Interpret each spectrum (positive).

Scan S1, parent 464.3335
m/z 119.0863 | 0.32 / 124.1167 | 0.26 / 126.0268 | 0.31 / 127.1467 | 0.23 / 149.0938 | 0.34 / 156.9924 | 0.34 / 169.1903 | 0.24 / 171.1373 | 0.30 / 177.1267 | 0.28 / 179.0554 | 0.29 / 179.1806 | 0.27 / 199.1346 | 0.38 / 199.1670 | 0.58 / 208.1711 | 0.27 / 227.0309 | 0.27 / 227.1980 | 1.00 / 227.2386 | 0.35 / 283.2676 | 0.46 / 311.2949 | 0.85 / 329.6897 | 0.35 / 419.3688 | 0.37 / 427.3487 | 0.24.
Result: Ion formula probably C27H46NO5+. This scan alone may not settle the call. Much of the strong signal is not assigned to this ion. Retention time: 8.3 min.

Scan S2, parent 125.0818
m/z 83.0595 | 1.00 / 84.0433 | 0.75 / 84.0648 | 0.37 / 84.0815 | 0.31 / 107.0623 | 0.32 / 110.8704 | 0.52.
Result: Likely formula C5H8N4 ([M+H]+, ion C5H9N4+). Retention time: 9.5 min.
Peak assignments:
83.0595 = C4H7N2+ loss of CH2N2

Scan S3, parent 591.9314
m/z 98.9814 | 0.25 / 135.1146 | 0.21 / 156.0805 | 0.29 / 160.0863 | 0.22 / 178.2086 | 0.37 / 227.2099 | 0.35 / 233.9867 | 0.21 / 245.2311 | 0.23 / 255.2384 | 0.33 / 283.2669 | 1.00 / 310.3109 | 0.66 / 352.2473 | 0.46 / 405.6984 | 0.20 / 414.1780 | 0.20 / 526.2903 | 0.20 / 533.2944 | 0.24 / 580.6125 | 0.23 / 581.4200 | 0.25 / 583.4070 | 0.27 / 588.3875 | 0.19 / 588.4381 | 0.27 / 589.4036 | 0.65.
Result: Small ions: 160.0863 C9H10N3+, 156.0805 C11H10N+. Formula: undetermined. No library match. Retention time: 9.5 min.

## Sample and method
Source: Homo sapiens
Acquired on: maXis impact HD
Sample: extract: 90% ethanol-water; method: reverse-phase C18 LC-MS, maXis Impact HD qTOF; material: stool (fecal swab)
Project: American Gut Phase 1 - Metabolomics
Keywords: human, stool, fecal, metabolome
MassIVE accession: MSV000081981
